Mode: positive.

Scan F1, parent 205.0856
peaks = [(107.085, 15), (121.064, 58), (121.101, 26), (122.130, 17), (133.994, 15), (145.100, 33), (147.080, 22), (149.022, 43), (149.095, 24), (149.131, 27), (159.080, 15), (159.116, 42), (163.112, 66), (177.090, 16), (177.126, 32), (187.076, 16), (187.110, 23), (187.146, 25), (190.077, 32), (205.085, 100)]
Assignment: The ion is C12H13O3+. It comes off at 19.2 min.

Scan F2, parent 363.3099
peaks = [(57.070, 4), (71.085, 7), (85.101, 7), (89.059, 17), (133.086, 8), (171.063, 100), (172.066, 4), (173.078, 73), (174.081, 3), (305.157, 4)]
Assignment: The ion is C20H43O5+. It comes off at 19.2 min.

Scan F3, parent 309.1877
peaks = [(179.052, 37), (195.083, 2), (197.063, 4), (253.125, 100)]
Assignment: Tentative composition C18H29O2S+. It comes off at 19.1 min.
Annotated peaks: 179.052 C10H11OS+; 253.125 C14H21O2S+

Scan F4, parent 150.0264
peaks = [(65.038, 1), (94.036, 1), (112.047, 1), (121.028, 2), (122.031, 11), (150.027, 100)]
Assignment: Neutral losses: CO to 122.031. No formula scored well. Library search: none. It comes off at 19.2 min.

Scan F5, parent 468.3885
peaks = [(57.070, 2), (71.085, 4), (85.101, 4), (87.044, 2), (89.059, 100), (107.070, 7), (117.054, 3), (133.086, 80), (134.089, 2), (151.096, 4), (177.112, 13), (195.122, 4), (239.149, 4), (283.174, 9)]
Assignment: Likely formula C24H50O7 ([M+NH4]+, ion C24H54NO7+). Class: Organooxygen compounds. It comes off at 19.1 min.
Annotated peaks: 107.070 C4H11O3+; 151.096 C6H15O4+; 239.149 C10H23O6+; 283.174 C12H27O7+
Structure candidates for C24H50O7 [M+NH4]+, most likely first: Hexaethylene glycol monododecyl ether, CCCCCCCCCCCCOCCOCCOCCOCCOCCOCCO, p=0.38; CCCCCCCCCCC(C)OCCOCCOCCOCCOCCOCCO (in silico), p=0.05; none of these, p=0.57

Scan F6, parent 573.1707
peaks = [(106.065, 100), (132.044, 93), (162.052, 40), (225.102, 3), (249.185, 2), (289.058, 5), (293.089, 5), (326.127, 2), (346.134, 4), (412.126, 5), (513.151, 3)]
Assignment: Tentatively O=C(Nc1ccc(Cc2ccc(NC(=O)Nc3ccccc3C(F)(F)F)cc2)cc1)Nc1ccccc1C(F)(F)F (C29H22F6N4O2, [M+H]+). Class: Benzene and substituted derivatives. It comes off at 19.6 min.
Annotated peaks: 106.065 C7H8N+; 132.044 C8H6NO+; 162.052 C7H7F3N+; 289.058 C15H8F3N2O+; 412.126 C22H17F3N3O2+
Structure candidates for C29H22F6N4O2 [M+H]+, most likely first: O=C(Nc1ccc(Cc2ccc(NC(=O)Nc3ccccc3C(F)(F)F)cc2)cc1)Nc1ccccc1C(F)(F)F, p=0.56; O=C(Nc1ccc(Cc2ccc(NC(=O)Nc3cccc(C(F)(F)F)c3)cc2)cc1)Nc1cccc(C(F)(F)F)c1, p=0.11; none of these, p=0.33

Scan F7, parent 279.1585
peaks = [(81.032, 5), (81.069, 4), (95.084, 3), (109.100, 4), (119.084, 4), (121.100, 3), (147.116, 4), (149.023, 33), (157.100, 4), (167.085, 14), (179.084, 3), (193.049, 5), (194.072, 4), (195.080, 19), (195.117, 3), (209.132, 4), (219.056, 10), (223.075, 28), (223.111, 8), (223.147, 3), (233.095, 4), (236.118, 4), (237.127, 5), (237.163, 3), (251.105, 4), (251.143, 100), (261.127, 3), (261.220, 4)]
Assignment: Likely formula C16H22O4 ([M+H]+, ion C16H23O4+). It comes off at 19.4 min.

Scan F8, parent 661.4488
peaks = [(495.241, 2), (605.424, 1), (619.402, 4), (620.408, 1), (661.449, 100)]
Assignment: Likely formula C33H66O11 ([M+Na]+, ion C33H66NaO11+). This ion alone may not settle the call. It comes off at 19.1 min.
Annotated peaks: 619.402 C30H60NaO11+; 661.449 C33H66NaO11+ (precursor)

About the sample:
Source given for the study: environmental samples
MS platform: Q Exactive
Preparation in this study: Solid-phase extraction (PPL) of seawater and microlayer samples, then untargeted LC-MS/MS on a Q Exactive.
Material: filter
Setting: seaspray mesocosm
Extract: solid-phase extraction (PPL)
Study: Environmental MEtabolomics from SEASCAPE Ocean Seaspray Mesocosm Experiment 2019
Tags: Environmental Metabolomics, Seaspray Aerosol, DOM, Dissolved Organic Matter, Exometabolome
